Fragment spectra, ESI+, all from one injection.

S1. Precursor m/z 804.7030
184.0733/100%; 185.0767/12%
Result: [M+H]+ of SM 41:0;O2, C46H95N2O6P. What was isolated is the M+1 isotope of that ion. Confidence 0.92. Eluted at 1065 s. Energy setting: 30.

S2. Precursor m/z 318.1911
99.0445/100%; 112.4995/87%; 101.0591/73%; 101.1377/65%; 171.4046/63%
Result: Best ion formula, uncertain: C15H28NO6+. Much of the strong signal is not assigned to this ion. Eluted at 1065 s. Energy setting: 30.

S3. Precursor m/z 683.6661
250.2529/100% = C17H32N+; 602.5883/20%; 238.2537/17%; 74.0961/15% = C4H12N+; 268.2627/13% = C17H34NO+; 620.5915/11%; 590.5845/10% = C39H76NO2+ (loss of C3H11NO2); 331.0926/7%; 209.9574/7%; 172.8281/6%; 120.0821/6%
Result: Likely the lipid Cer 42:1;O3 (C42H83NO4, [M+NH4]+). Confidence 0.78. Eluted at 1066 s. Energy setting: 30.

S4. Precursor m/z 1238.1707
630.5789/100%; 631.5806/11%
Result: Best ion formula, uncertain: C78H154N2NaO6+. Another ion of the same compound would help confirm this. Much of the strong signal is not assigned to this ion. Eluted at 1066 s. Energy setting: 30.

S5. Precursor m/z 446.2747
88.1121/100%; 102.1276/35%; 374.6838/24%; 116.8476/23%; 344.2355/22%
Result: Small ions: 102.1276 C6H16N+, 88.1121 C5H14N+. Candidate ion formulas, none certain: C22H40NO8+, score 0.49. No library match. The spectrum may be mixed. Eluted at 1065 s. Energy setting: 30.

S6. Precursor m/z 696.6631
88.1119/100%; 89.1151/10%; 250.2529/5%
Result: Small ions: 88.1119 C5H14N+. Candidate ion formulas, none certain: C47H86NO2+, score 0.53. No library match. The spectrum may be mixed. Eluted at 1067 s. Energy setting: 30.

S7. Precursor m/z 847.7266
184.0731/100% = C5H15NO4P+; 185.0766/11%
Result: Best ion formula, uncertain: C48H100N2O7P+. Confidence 0.82. Eluted at 1063 s. Energy setting: 30.

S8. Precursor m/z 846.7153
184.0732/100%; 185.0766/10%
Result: The ion is C48H98N2O7P+. What was isolated is the M+1 isotope of that ion. Confidence 0.95. Eluted at 1064 s. Energy setting: 30.

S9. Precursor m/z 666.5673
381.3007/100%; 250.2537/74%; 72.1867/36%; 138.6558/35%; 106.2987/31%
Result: The ion is C40H76NO6+. This scan alone may not settle the call. The spectrum may be mixed. Eluted at 1067 s. Energy setting: 30.

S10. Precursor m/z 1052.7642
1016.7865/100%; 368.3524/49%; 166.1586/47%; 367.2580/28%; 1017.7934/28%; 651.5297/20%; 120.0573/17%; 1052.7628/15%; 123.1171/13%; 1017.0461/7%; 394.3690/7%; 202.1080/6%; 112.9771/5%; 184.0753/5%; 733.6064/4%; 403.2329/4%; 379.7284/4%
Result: Precursor loses HCl to 1016.7865. Small ions: 166.1586 C11H20N+. Formula: undetermined. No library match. Eluted at 1066 s. Energy setting: 30.

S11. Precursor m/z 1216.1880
250.2528/100% = C17H32N+; 590.5867/19%; 268.2631/16% = C17H34NO+; 238.2528/9% = C16H32N+; 572.5732/6%; 251.2570/4%
Result: Best ion formula, uncertain: C78H155N2O6+. Confidence 0.71. Eluted at 1066 s. Energy setting: 30.

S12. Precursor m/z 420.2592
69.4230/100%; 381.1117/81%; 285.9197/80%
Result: Best ion formula, uncertain: C20H38NO8+. This scan alone may not settle the call. Much of the strong signal is not assigned to this ion. Eluted at 1066 s. Energy setting: 30.

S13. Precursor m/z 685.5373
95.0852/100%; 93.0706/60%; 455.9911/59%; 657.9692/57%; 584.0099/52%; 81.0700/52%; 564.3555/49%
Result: The ion is C41H74NaO6+. Another ion of the same compound would help confirm this. Eluted at 1064 s. Energy setting: 30.

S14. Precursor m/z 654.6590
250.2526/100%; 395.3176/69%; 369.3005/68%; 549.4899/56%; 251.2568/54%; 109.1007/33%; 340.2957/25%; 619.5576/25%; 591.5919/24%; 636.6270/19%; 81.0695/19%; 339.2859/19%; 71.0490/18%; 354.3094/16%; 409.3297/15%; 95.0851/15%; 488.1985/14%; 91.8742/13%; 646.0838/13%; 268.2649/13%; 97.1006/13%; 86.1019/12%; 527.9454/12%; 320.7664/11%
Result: Best ion formula, uncertain: C41H85N2O3+. What was isolated is the M+1 isotope of that ion. Eluted at 1066 s. Energy setting: 30.

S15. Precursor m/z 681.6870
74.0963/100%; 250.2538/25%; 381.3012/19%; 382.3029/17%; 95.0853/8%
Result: Small ions: 95.0853 C7H11+, 74.0963 C4H12N+. Candidate ion formulas, none certain: C43H89N2O3+, score 0.27. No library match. Eluted at 1067 s. Energy setting: 30.

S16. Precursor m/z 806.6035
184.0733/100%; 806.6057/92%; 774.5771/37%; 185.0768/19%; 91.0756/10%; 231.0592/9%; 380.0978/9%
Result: Precursor loses CH4O to 774.5771. Small ions: 91.0756 C4H11O2+. Formula: undetermined. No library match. Eluted at 1062 s. Energy setting: 30.

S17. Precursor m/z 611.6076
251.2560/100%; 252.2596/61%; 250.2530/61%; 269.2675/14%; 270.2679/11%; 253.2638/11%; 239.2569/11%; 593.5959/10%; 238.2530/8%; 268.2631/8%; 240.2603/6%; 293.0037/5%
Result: Best ion formula, uncertain: C38H79N2O3+. Much of the strong signal is not assigned to this ion. Eluted at 1066 s. Energy setting: 30.

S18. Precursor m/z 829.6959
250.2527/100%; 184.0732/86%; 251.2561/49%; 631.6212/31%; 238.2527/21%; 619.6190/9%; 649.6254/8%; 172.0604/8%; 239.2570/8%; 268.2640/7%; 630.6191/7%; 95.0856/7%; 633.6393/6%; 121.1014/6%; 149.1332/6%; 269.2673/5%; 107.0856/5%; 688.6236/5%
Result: Small ions: 172.0604 C7H10NO4+, 95.0856 C7H11+. Formula: undetermined. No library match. Eluted at 1063 s. Energy setting: 30.

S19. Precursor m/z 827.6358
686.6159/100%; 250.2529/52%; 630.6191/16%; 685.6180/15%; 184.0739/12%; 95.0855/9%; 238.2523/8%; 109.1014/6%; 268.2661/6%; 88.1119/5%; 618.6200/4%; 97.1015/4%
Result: The ion is C47H89NO8P+. What was isolated is the M+1 isotope of that ion. Eluted at 1063 s. Energy setting: 30.

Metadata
Organism or sample type: Caenorhabditis elegans
Mass spectrometer: Thermo Orbitrap ID-X Tribrid
Study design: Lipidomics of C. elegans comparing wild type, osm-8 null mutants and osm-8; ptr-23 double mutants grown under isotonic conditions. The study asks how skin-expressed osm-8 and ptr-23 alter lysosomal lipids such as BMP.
Medium: NGM plates with OP50, 51 mM NaCl
Material: whole worms (day 1 adults)
Time: day 1 adult
Method: positive mode lipidomics, C18
Genotype: wild type
Title: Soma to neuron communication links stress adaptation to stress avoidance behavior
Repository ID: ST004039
